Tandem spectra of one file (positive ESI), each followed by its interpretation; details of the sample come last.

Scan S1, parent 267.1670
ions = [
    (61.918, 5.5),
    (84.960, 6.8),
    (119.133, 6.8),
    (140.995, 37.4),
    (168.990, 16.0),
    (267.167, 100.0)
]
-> Ion formula C12H24N2NaO3+; adduct and structure open. This ion alone may not settle the call. tR 2.7 min.

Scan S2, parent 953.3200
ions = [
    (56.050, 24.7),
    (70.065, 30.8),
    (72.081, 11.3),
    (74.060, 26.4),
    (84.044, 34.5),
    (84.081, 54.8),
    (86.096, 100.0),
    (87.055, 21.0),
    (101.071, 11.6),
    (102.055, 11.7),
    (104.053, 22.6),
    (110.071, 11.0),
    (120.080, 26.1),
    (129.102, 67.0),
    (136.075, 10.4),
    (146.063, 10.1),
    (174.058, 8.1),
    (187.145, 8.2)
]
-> Fragments with one fitting formula: 136.075 C8H10NO+, 129.102 C6H13N2O+, 120.080 C8H10N+, 110.071 C5H8N3+, 102.055 C4H8NO2+, 101.071 C4H9N2O+, 87.055 C3H7N2O+, 86.096 C5H12N+, 84.081 C5H10N+, 84.044 C4H6NO+, 74.060 C3H8NO+, 72.081 C4H10N+, 70.065 C4H8N+, 56.050 C3H6N+. Possible markers: 120.080 (phenylalanine immonium), 86.096 (leucine or isoleucine immonium), 84.081 (lysine or pipecolate immonium). tR 4.3 min.

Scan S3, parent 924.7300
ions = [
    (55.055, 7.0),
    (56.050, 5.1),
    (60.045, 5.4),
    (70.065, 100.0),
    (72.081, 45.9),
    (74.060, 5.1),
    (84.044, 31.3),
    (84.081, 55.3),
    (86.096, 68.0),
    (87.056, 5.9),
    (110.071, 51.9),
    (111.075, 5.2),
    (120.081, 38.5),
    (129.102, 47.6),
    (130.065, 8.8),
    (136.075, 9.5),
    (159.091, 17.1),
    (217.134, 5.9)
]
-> Fragments with one fitting formula: 159.091 C10H11N2+, 136.075 C8H10NO+, 130.065 C9H8N+, 129.102 C6H13N2O+, 120.081 C8H10N+, 110.071 C5H8N3+, 87.056 C3H7N2O+, 86.096 C5H12N+, 84.081 C5H10N+, 84.044 C4H6NO+, 74.060 C3H8NO+, 72.081 C4H10N+, 70.065 C4H8N+, 60.045 C2H6NO+, 56.050 C3H6N+, 55.055 C4H7+. Possible markers: 159.091 (tryptophan immonium), 120.081 (phenylalanine immonium), 110.071 (histidine immonium). tR 4.6 min.

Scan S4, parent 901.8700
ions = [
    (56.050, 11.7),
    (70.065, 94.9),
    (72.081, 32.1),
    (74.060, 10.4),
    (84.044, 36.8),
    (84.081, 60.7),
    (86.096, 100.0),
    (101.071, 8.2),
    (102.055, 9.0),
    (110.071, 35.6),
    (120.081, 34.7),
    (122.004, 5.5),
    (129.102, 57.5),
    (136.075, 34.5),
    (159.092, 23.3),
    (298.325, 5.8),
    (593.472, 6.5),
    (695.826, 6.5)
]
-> Fragments with one fitting formula: 159.092 C10H11N2+, 136.075 C8H10NO+, 120.081 C8H10N+, 110.071 C5H8N3+, 102.055 C4H8NO2+, 101.071 C4H9N2O+, 86.096 C5H12N+, 84.081 C5H10N+, 84.044 C4H6NO+, 74.060 C3H8NO+, 72.081 C4H10N+, 70.065 C4H8N+, 56.050 C3H6N+. Possible markers: 159.092 (tryptophan immonium), 136.075 (tyrosine immonium), 120.081 (phenylalanine immonium). tR 4.7 min.

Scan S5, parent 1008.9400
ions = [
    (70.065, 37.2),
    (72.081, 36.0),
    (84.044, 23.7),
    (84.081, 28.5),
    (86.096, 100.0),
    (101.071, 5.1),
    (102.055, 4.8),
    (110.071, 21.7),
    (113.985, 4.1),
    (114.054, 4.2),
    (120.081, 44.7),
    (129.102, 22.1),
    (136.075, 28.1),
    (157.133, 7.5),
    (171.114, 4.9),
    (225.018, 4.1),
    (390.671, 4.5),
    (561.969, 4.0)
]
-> Fragments with one fitting formula: 157.133 C8H17N2O+, 136.075 C8H10NO+, 129.102 C6H13N2O+, 120.081 C8H10N+, 110.071 C5H8N3+, 101.071 C4H9N2O+, 86.096 C5H12N+, 84.081 C5H10N+, 84.044 C4H6NO+, 72.081 C4H10N+, 70.065 C4H8N+. Possible markers: 136.075 (tyrosine immonium), 120.081 (phenylalanine immonium), 110.071 (histidine immonium). tR 5.3 min.

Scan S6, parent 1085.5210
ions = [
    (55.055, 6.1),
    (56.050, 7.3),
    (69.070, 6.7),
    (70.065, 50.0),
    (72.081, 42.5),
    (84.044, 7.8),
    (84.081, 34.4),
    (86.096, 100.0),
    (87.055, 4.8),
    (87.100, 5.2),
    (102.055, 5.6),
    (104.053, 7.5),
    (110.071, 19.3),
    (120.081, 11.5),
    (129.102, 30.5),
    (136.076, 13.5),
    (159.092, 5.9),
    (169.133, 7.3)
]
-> Fragments with one fitting formula: 159.092 C10H11N2+, 136.076 C8H10NO+, 129.102 C6H13N2O+, 120.081 C8H10N+, 110.071 C5H8N3+, 102.055 C4H8NO2+, 86.096 C5H12N+, 84.081 C5H10N+, 84.044 C4H6NO+, 72.081 C4H10N+, 70.065 C4H8N+, 69.070 C5H9+, 56.050 C3H6N+, 55.055 C4H7+. Possible markers: 110.071 (histidine immonium), 86.096 (leucine or isoleucine immonium), 84.081 (lysine or pipecolate immonium). tR 5.5 min.

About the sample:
Species: Mus musculus
MS platform: Q Exactive
Preparation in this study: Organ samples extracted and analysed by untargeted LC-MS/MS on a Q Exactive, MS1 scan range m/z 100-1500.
Sex: female
Material: lung
Title: ABX 3D Mouse Plates 22-28
Repository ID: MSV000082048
